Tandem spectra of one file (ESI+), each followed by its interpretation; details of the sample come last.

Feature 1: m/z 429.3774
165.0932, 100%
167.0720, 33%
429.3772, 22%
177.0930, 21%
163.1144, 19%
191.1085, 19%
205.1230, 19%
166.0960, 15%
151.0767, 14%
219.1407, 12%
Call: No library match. No confident formula. Small ions: 151.0767 C9H11O2+. Observed at 10.7 min.

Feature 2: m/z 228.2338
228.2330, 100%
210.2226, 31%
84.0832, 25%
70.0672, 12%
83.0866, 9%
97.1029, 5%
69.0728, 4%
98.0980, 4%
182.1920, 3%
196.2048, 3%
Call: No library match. No confident formula. Neutral losses: C2H6O to 182.1920. Small ions: 83.0866 C6H11+. Observed at 8.5 min.

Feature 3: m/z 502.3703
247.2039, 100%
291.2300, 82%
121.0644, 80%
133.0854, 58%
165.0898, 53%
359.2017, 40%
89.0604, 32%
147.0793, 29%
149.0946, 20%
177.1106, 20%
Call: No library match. No confident formula. Small ions: 89.0604 C4H9O2+. Observed at 7.7 min.

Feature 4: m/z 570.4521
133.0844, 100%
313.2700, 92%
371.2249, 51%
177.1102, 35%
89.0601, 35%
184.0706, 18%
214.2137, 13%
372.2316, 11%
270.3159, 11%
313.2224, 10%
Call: Tentative composition C36H60NO4+. Observed at 8.1 min.

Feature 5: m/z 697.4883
599.5139, 100% = C36H68N2NaO3+
600.5139, 53% = C35H71NO4P+
283.2677, 36%
293.2090, 15%
409.3324, 15%
263.2420, 14%
337.2818, 14%
383.3149, 14% = C21H44NaO4+
419.2837, 13%
155.0136, 10%
Call: Tentative composition C36H71N2NaO7P+. (p = 0.56). Observed at 11.6 min.

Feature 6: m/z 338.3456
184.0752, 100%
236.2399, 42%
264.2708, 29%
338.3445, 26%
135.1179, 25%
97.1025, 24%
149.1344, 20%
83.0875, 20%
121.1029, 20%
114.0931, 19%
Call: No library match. No confident formula. Small ions: 135.1179 C10H15+. Observed at 9.7 min.

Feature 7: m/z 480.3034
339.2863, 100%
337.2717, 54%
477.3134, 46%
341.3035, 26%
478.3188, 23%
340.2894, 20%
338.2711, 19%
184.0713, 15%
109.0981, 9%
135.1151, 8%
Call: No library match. No confident formula. Neutral losses: C2H8NO4P to 339.2863. Observed at 8.0 min.

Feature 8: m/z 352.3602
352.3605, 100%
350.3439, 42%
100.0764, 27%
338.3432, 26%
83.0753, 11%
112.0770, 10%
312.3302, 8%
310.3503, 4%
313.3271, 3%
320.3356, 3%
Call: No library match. No confident formula. Small ions: 100.0764 C5H10NO+. Observed at 9.9 min.

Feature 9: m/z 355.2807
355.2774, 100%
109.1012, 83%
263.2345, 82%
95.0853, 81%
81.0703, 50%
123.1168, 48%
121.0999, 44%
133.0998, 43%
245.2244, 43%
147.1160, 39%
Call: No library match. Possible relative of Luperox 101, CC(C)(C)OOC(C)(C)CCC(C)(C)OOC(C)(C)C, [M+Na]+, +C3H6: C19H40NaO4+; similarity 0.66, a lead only. No confident formula. Small ions: 123.1168 C9H15+, 109.1012 C8H13+, 95.0853 C7H11+, 81.0703 C6H9+. Observed at 8.2 min.

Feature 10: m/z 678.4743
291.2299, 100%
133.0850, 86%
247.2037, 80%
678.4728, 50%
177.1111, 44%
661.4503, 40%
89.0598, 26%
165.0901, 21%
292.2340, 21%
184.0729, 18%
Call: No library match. No confident formula. Neutral losses: NH3 to 661.4503. Small ions: 89.0598 C4H9O2+. Observed at 7.6 min.

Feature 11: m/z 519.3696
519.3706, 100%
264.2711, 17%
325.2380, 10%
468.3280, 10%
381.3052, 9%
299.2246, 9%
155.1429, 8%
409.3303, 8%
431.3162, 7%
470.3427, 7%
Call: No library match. No confident formula. Observed at 10.4 min.

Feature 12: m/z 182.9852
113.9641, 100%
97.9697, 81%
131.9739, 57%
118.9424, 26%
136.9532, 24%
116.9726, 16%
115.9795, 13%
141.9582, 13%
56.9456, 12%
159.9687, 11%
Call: Likely inorganic or metal-containing ion. (p = 0.80). Observed at 13.5 min.

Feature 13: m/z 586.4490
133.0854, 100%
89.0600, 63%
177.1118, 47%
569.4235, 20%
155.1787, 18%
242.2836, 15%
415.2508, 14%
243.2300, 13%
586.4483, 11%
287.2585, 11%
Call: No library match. No confident formula. Neutral losses: NH3 to 569.4235. Small ions: 89.0600 C4H9O2+. Observed at 7.5 min.

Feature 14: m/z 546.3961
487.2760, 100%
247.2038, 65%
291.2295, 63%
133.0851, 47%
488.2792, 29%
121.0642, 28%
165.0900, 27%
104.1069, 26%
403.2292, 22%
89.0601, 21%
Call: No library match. No confident formula. Small ions: 104.1069 C5H14NO+, 89.0601 C4H9O2+. Observed at 7.6 min.

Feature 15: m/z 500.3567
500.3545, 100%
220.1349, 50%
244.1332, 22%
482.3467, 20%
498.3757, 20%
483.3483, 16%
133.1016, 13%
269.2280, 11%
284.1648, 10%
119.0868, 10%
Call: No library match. No confident formula. Neutral losses: H2O to 482.3467. Small ions: 133.1016 C10H13+. Observed at 10.1 min.

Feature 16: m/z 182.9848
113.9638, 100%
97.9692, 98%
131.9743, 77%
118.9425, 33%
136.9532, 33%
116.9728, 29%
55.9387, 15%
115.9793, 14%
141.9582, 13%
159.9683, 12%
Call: Likely inorganic or metal-containing ion. (p = 0.80). Observed at 13.4 min.

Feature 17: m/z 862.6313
264.2703, 100% = C18H34N+
520.5123, 74% = C34H66NO2+
521.5156, 29%
265.2736, 19%
282.2808, 16% = C18H36NO+
502.5018, 15% = C34H64NO+
844.6193, 14% = C46H86NO12+
845.6227, 8%
252.2702, 8% = C17H34N+
503.5052, 6%
Call: Tentatively the lipid Hex2Cer 34:1;O2 (C46H87NO13, [M+H]+). (p = 0.62). Observed at 10.1 min.

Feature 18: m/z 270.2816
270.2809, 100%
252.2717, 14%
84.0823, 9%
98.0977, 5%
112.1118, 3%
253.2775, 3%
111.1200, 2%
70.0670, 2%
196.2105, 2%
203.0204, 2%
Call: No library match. No confident formula. Neutral losses: H2O to 252.2717. Observed at 9.5 min.

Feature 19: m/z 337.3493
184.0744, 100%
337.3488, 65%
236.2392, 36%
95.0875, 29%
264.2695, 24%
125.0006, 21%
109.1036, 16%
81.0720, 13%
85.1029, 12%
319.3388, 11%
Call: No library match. No confident formula. Neutral losses: H2O to 319.3388. Observed at 10.1 min.

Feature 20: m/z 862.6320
264.2706, 100% = C18H34N+
520.5131, 76% = C34H66NO2+
521.5161, 30%
265.2736, 20%
282.2812, 16% = C18H36NO+
502.5024, 16% = C34H64NO+
844.6215, 14% = C46H86NO12+
252.2703, 8% = C17H34N+
845.6241, 8%
503.5069, 6%
Call: Tentatively the lipid Hex2Cer 34:1;O2 (C46H87NO13, [M+H]+). (p = 0.62). Observed at 10.2 min.

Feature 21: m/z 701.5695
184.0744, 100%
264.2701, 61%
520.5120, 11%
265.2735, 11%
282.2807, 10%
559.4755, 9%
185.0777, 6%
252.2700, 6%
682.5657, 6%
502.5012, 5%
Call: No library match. Ranked ion formulas (unconfirmed): C39H77N2O8+ 0.15. Observed at 10.4 min.

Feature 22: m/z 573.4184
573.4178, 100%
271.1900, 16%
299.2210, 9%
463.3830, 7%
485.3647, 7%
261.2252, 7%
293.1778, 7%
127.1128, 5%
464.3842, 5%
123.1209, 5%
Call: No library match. No confident formula. Small ions: 127.1128 C8H15O+. Observed at 11.0 min.

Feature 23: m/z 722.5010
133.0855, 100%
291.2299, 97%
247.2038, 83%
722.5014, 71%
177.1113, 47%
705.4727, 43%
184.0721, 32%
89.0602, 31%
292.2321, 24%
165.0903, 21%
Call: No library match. No confident formula. Small ions: 89.0602 C4H9O2+. Observed at 7.6 min.

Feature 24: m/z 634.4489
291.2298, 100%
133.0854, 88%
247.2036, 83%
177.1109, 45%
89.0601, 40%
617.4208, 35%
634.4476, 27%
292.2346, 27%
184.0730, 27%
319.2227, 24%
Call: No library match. No confident formula. Small ions: 89.0601 C4H9O2+. Observed at 7.6 min.

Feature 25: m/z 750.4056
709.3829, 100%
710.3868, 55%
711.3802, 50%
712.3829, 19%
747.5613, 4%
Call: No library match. Ranked ion formulas (unconfirmed): C37H61NNaO13+ 0.11. Observed at 13.0 min.

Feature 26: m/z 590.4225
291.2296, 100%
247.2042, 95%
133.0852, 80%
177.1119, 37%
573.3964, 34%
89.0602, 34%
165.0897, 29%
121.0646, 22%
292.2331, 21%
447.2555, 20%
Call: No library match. No confident formula. Neutral losses: NH3 to 573.3964. Small ions: 89.0602 C4H9O2+. Observed at 7.6 min.

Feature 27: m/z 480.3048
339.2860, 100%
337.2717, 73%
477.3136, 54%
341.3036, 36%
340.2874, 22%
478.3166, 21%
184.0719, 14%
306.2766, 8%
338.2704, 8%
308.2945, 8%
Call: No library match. No confident formula. Neutral losses: C2H8NO4P to 339.2860. Observed at 7.9 min.

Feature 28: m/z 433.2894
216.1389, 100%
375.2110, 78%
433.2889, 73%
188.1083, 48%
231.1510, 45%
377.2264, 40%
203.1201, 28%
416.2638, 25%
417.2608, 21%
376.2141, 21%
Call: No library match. No confident formula. Neutral losses: NH3 to 416.2638, C4H8 to 377.2264. Observed at 9.3 min.

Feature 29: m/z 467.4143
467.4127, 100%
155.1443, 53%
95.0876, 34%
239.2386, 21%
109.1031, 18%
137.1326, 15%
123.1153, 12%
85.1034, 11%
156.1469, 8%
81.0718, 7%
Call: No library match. No confident formula. Small ions: 155.1443 C10H19O+, 137.1326 C10H17+. Observed at 9.3 min.

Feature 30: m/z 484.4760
466.4648, 100% = C30H60NO2+
284.2966, 70% = C18H38NO+
200.2023, 49% = C12H26NO+
467.4685, 40%
266.2859, 40% = C18H36N+
256.2643, 22% = C16H34NO+
228.2333, 17% = C14H30NO+
285.3011, 14%
238.2545, 13% = C16H32N+
448.4541, 11% = C30H58NO+
Call: Tentatively the lipid Cer 30:0;O2 (C30H61NO3, [M+H]+). (p = 0.59). Observed at 10.4 min.

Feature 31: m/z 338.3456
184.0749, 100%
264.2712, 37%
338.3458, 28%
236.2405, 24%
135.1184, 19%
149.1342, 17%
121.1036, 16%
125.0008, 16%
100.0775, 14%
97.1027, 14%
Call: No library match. No confident formula. Observed at 9.7 min.

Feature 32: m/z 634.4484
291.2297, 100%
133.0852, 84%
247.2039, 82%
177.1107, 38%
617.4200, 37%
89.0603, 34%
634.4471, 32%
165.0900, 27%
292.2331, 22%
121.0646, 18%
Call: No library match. No confident formula. Small ions: 89.0603 C4H9O2+. Observed at 7.6 min.

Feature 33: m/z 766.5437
184.0747, 100% = C5H15NO4P+
597.4915, 95% = C39H65O4+
623.5069, 40% = C41H67O4+
598.4949, 40%
624.5096, 19%
170.0593, 16%
599.4986, 11%
766.5425, 9% = precursor
337.2748, 8% = C21H37O3+
263.2376, 6% = C18H31O+
Call: Likely formula C43H76NO8P ([M+H]+, ion C43H77NO8P+). (p = 0.94). Observed at 10.5 min.
Candidates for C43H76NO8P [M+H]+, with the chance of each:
- CCC=CCC=CCC=CCC=CCCCCC(=O)OC(COC(=O)CCCCCCCCCC=CCCCCCC)COP(=O)(O)OCCN(C)C (18%)
- other (82%)

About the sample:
Source given for the study: food metagenome
Acquired on: maXis
Run details: setting: liquid; method: C18 reverse phase UHPLC, ESI positive, Bruker maXis impact HD; extract: ethanol-water (9:1); food category: food_source_plant; material: Infant_formula_NFS
Title: GFOP - Food - Beverage - Data set 1
MassIVE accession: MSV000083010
